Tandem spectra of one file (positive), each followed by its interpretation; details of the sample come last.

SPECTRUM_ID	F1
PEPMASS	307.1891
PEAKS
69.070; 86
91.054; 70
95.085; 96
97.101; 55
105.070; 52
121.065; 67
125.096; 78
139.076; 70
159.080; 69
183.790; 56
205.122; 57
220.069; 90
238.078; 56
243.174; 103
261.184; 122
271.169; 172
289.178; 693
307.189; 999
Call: Best ion formula, uncertain: C18H27O4+. Confidence 0.88. Observed at 13.3 min.
Peak assignments: 307.189 C18H27O4+ precursor | 271.169 C18H23O2+ (2 H2O lost) | 261.184 C17H25O2+ (CH2O2 lost) | 243.174 C17H23O+ (CH2O2 + H2O lost) | 205.122 C13H17O2+ (C5H10O2 lost) | 159.080 C11H11O+ (C7H16O3 lost) | 139.076 C8H11O2+ (C10H16O2 lost) | 125.096 C8H13O+ (C10H14O3 lost) | 121.065 C8H9O+ (C10H18O3 lost) | 105.070 C8H9+ | 97.101 C7H13+ | 95.085 C7H11+ | 91.054 C7H7+ | 69.070 C5H9+

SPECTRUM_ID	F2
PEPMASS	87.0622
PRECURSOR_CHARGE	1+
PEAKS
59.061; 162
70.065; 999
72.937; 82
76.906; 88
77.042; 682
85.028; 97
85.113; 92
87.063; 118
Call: No confident formula. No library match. Observed at 14.0 min.

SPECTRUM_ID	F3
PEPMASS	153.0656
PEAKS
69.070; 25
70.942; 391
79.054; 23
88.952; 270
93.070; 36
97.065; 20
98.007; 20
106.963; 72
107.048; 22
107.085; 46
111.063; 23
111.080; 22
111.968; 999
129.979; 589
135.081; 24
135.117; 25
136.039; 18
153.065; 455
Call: Best ion formula, uncertain: C7H9N2O2+. The call may need more than this one scan. Some main peaks are unassigned, so the spectrum may be mixed. Observed at 13.5 min.

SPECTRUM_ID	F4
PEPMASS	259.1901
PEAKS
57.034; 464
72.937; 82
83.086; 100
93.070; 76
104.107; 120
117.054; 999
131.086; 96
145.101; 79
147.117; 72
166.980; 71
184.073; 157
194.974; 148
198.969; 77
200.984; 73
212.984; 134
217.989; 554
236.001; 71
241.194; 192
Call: Best ion formula, uncertain: C14H27O4+. Confidence 0.86. Observed at 13.6 min.
Possible structures for C14H26O4 [M+H]+ (probability): Tetradecanedioic acid, O=C(O)CCCCCCCCCCCCC(=O)O: 0.25 | not listed: 0.75
Peak assignments: 147.117 C11H15+ (C3H12O4 lost) | 145.101 C11H13+ (C3H14O4 lost) | 131.086 C10H11+ (C4H16O4 lost) | 117.054 C5H9O3+ (C9H18O lost) | 93.070 C7H9+ (C7H18O4 lost) | 83.086 C6H11+ (C8H16O4 lost) | 57.034 C3H5O+

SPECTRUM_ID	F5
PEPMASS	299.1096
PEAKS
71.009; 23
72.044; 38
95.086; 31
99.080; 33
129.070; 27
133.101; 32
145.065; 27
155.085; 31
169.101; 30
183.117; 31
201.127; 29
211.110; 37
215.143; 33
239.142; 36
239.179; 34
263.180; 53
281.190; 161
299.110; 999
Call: The ion is C12H20NaO7+. A better scan would help confirm this. Observed at 13.3 min.

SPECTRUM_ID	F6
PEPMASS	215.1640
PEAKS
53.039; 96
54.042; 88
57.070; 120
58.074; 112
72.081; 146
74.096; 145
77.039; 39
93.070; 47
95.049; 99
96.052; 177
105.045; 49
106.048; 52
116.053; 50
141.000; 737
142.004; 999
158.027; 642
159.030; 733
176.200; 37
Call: Best ion formula, uncertain: C12H23O3+. This ion alone may not settle the call. Some main peaks are unassigned, so the spectrum may be mixed. Observed at 13.7 min.

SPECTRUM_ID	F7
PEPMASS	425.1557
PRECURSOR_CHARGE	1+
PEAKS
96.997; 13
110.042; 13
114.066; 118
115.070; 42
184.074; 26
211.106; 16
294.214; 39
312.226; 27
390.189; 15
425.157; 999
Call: Best ion formula, uncertain: C22H26NaO7+. This ion alone may not settle the call. Observed at 12.3 min.

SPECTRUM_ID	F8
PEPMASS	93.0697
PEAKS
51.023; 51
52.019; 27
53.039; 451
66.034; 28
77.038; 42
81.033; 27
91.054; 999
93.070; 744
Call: The ion is C7H9+. Observed at 13.2 min.

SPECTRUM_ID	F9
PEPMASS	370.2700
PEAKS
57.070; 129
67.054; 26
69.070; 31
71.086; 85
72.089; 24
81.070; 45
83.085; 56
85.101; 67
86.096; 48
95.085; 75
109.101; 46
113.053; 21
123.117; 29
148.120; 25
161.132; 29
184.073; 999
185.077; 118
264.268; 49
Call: Fragments with one fitting formula: 95.085 C7H11+, 85.101 C6H13+, 83.085 C6H11+, 71.086 C5H11+, 57.070 C4H9+. No confident formula. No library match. Observed at 14.0 min.

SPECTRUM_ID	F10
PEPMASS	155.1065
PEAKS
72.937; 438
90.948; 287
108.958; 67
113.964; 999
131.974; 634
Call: Best ion formula, uncertain: C9H15O2+. The call may need more than this one scan. Some main peaks are unassigned, so the spectrum may be mixed. Observed at 13.8 min.

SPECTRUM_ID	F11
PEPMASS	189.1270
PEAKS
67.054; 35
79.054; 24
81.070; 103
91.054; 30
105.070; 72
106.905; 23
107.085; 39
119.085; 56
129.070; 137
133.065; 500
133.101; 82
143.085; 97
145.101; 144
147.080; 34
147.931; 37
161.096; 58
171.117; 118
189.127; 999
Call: The ion is C13H17O+. A better scan would help confirm this. Confidence 0.97. Observed at 13.6 min.
Peak assignments: 189.127 C13H17O+ precursor | 171.117 C13H15+ (H2O lost) | 161.096 C11H13O+ (C2H4 lost) | 147.080 C10H11O+ (C3H6 lost) | 145.101 C11H13+ (C2H4O lost) | 143.085 C11H11+ (C2H6O lost) | 133.101 C10H13+ (C3H4O lost) | 133.065 C9H9O+ (C4H8 lost) | 129.070 C10H9+ (C3H8O lost) | 119.085 C9H11+ (C4H6O lost) | 107.085 C8H11+ (C5H6O lost) | 105.070 C8H9+ (C5H8O lost) | 91.054 C7H7+ (C6H10O lost) | 81.070 C6H9+ (C7H8O lost) | 79.054 C6H7+ (C7H10O lost) | 67.054 C5H7+ (C8H10O lost)

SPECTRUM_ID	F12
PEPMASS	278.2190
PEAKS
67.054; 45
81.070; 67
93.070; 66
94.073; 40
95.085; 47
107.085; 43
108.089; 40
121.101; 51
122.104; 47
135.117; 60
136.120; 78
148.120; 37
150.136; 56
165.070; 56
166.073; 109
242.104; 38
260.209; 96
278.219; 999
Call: The ion is C18H29O2+. What was isolated is the M+1 isotope of that ion. Observed at 13.2 min.

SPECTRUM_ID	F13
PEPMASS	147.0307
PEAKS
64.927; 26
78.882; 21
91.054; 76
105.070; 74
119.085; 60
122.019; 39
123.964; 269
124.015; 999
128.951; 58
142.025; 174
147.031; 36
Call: No confident formula. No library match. Observed at 11.8 min.

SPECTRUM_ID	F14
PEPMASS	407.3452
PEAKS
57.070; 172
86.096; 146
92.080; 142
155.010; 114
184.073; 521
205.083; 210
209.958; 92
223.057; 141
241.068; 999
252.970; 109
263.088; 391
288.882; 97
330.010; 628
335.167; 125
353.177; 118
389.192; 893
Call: Fragments with one fitting formula: 86.096 C5H12N+, 57.070 C4H9+. No confident formula. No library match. Observed at 13.5 min.

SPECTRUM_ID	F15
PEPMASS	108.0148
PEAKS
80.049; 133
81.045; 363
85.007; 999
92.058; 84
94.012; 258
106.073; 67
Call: No confident formula. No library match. Observed at 13.4 min.

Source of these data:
Source: Homo sapiens
Method: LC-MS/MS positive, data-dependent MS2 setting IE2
Material: breast milk
Title: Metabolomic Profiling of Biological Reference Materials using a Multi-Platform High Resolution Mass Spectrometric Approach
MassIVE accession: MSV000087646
